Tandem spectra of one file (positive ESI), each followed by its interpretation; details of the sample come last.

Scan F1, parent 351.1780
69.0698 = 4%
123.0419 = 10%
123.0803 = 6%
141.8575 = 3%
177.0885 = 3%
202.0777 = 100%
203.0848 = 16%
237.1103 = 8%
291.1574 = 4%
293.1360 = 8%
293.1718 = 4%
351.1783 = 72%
The ion is C17H28NaO6+. Another ion of the same compound would help confirm this. RT = 9.4 min

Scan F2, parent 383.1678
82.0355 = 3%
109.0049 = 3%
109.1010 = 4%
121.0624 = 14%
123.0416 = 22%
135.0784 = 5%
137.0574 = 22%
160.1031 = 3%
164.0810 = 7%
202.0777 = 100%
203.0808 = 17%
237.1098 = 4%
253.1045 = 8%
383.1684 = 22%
Formula candidates: C17H28NaO8+ (score 0.56, explains 83%). If right, neutral C17H28O8, [M+Na]+. Under C17H28NaO8+: main product ions: 253.1045 C11H18NaO5+, 137.0574 C6H10NaO2+, 135.0784 C7H12NaO+, 123.0416 C5H8NaO2+, 121.0624 C6H10NaO+. RT = 9.3 min

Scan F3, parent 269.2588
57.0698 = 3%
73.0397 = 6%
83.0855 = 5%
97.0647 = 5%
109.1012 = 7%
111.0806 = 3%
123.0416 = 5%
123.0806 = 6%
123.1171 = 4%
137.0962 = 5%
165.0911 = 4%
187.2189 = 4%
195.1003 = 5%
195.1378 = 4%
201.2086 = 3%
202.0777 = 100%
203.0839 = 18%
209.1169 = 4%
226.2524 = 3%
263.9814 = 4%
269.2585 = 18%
Small ions: 109.1012 C8H13+, 83.0855 C6H11+, 73.0397 C2H5N2O+. RT = 9.3 min

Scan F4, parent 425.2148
123.0418 = 13% "C5H8NaO2+"
137.0575 = 7% "C6H10NaO2+"
181.0836 = 4% "C8H14NaO3+"
195.0995 = 4% "C9H16NaO3+"
202.0777 = 100%
203.0814 = 14%
237.1096 = 6% "C11H18NaO4+"
295.1525 = 5% "C14H24NaO5+"
347.4302 = 3%
425.2146 = 25% "C20H34NaO8+ precursor"
Best ion formula, uncertain: C20H34NaO8+. This spectrum alone may not be enough to confirm it. RT = 9.4 min

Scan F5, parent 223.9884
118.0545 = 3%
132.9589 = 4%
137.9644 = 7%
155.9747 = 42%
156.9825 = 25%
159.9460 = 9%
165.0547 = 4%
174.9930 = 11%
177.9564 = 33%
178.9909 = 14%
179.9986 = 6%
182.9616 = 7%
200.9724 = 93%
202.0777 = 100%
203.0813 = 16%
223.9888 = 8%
Reads as metal adduct ion. RT = 9.4 min

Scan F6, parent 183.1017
43.0179 = 10% "C2H3O+"
69.0698 = 8% "C5H9+"
81.0698 = 11% "C6H9+"
95.0856 = 30% "C7H11+ loss of C3H4O3"
105.0334 = 32% "C7H5O+ loss of C3H10O2"
109.0648 = 9% "C7H9O+ loss of C3H6O2"
109.1013 = 12% "C8H13+ loss of C2H2O3"
113.0596 = 13% "C6H9O2+ loss of C4H6O"
113.9637 = 58%
119.0854 = 9% "C9H11+ loss of CH2O2 + H2O"
121.1011 = 6% "C9H13+ loss of CH2O3"
123.0803 = 100% "C8H11O+ loss of C2H4O2"
123.1167 = 13%
125.0595 = 6% "C7H9O2+ loss of C3H6O"
127.0753 = 5% "C7H11O2+ loss of C3H4O"
131.9742 = 27%
137.0962 = 32% "C9H13O+ loss of CH2O2"
141.9589 = 18%
147.0804 = 6% "C10H11O+ loss of 2 H2O"
154.9901 = 9%
155.9752 = 5%
159.9692 = 33%
165.0004 = 5%
165.0911 = 26% "C10H13O2+ loss of H2O"
177.9566 = 7%
183.1018 = 37% "C10H15O3+ precursor"
Ion C10H15O3+, likely [M+H]+ of C10H14O3; structure open. A better scan would help confirm this. RT = 9.4 min

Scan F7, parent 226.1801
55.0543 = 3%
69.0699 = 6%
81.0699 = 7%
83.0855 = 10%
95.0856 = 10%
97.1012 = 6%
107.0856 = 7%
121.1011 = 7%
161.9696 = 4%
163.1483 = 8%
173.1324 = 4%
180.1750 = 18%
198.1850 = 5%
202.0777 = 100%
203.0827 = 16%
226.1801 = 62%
The ion is C13H24NO2+. RT = 9.4 min

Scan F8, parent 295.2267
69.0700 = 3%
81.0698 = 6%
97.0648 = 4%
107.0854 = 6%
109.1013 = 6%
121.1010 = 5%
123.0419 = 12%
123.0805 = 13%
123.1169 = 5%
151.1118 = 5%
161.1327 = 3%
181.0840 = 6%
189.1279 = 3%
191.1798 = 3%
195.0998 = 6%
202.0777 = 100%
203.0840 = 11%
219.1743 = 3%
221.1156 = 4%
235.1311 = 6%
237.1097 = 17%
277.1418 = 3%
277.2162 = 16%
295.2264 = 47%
Best ion formula, uncertain: C18H31O3+. RT = 9.4 min

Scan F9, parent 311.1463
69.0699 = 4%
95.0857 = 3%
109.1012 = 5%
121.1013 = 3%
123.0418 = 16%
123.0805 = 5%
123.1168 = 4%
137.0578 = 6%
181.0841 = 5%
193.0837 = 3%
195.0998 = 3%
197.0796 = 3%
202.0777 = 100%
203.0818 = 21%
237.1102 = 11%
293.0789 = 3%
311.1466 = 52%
Best ion formula, uncertain: C14H24NaO6+. This spectrum alone may not be enough to confirm it. RT = 9.5 min

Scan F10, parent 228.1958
55.0542 = 6% "C4H7+"
67.0543 = 8% "C5H7+"
69.0699 = 11% "C5H9+"
81.0700 = 20% "C6H9+"
83.0856 = 30% "C6H11+"
95.0856 = 59% "C7H11+"
97.0648 = 5% "C6H9O+"
97.1012 = 21% "C7H13+"
99.0803 = 5% "C6H11O+"
109.1012 = 45% "C8H13+"
114.9715 = 4%
119.0856 = 8% "C9H11+"
123.0804 = 5% "C8H11O+"
123.1171 = 8% "C9H15+"
133.1012 = 7% "C10H13+ loss of C3H13NO2"
137.0963 = 8%
147.1171 = 6% "C11H15+ loss of C2H11NO2"
151.1481 = 7% "C11H19+ loss of C2H7NO2"
155.1066 = 4% "C9H15O2+ loss of C4H11N"
163.9404 = 6%
175.1483 = 47% "C13H19+ loss of 2 H2O + NH3"
186.9565 = 7%
193.1588 = 25% "C13H21O+ loss of H2O + NH3"
202.0777 = 100%
203.0848 = 13%
210.1854 = 5% "C13H24NO+ loss of H2O"
211.1699 = 14% "C13H23O2+ loss of NH3"
228.1958 = 24% "C13H26NO2+ precursor"
The ion is C13H26NO2+. RT = 9.4 min

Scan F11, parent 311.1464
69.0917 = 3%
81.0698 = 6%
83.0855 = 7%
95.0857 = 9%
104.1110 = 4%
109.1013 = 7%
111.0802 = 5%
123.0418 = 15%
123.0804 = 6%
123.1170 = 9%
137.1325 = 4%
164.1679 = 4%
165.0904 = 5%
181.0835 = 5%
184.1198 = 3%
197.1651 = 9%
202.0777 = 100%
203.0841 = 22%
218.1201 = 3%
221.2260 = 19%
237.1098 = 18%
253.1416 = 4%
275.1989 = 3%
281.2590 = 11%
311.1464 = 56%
Best ion formula, uncertain: C14H24NaO6+. This spectrum alone may not be enough to confirm it. RT = 9.4 min

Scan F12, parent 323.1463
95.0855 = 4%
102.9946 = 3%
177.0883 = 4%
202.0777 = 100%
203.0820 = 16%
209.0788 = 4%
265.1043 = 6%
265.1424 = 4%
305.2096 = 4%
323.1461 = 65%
Best ion formula, uncertain: C15H24NaO6+. Another ion of the same compound would help confirm this. RT = 9.4 min

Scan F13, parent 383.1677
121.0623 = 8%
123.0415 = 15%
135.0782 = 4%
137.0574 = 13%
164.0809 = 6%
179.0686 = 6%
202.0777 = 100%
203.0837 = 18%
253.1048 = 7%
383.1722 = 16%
Formula candidates: C17H28NaO8+ (score 0.51, explains 68%). If right, neutral C17H28O8, [M+Na]+. Under C17H28NaO8+: peaks explained: 253.1048 C11H18NaO5+, 179.0686 C8H12NaO3+, 137.0574 C6H10NaO2+, 123.0415 C5H8NaO2+, 121.0623 C6H10NaO+. RT = 9.4 min

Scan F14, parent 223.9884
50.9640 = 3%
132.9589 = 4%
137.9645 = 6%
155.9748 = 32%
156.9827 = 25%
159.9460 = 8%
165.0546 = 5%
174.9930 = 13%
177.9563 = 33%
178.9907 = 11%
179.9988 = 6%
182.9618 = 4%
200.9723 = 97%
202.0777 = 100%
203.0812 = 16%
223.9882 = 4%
Reads as metal adduct ion. RT = 9.3 min

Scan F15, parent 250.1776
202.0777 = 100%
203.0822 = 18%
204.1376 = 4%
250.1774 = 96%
The ion is C13H25NNaO2+. Another ion of the same compound would help confirm this. Some main peaks are unassigned, so the spectrum may be mixed. RT = 9.5 min

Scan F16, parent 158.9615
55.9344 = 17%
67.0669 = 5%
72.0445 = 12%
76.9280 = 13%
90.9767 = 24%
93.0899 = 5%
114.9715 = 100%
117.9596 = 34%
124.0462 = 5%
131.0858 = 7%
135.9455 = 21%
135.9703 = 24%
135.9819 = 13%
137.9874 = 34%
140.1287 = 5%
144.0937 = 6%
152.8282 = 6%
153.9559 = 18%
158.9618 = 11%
Reads as inorganic or metal-containing ion. RT = 9.4 min

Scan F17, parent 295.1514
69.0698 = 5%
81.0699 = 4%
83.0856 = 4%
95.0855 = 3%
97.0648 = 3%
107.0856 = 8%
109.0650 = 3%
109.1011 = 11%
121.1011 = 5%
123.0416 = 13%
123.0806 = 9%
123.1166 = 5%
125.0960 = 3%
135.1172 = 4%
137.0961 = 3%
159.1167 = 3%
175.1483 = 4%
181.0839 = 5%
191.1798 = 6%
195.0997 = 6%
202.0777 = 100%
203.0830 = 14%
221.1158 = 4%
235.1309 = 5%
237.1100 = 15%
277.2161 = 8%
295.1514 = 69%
Best ion formula, uncertain: C14H24NaO5+. This spectrum alone may not be enough to confirm it. RT = 9.4 min

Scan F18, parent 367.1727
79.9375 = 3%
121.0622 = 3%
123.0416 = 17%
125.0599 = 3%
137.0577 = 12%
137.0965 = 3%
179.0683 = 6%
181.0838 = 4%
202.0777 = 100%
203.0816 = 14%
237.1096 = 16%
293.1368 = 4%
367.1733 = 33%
Best ion formula, uncertain: C17H28NaO7+. A better scan would help confirm this. RT = 9.3 min

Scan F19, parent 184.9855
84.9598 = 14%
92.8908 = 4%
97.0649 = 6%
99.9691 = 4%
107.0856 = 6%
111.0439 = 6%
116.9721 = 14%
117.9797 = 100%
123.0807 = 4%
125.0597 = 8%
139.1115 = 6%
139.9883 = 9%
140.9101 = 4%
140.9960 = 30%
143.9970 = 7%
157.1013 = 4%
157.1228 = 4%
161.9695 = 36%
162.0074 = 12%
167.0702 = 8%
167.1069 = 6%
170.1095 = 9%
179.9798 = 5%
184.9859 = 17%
Reads as inorganic or metal-containing ion. RT = 9.4 min

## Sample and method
Instrument: Orbitrap Exploris 480
Sample: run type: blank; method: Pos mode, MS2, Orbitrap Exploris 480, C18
Data set: DOM Interlab Ring Trial LCMS - Lab 26
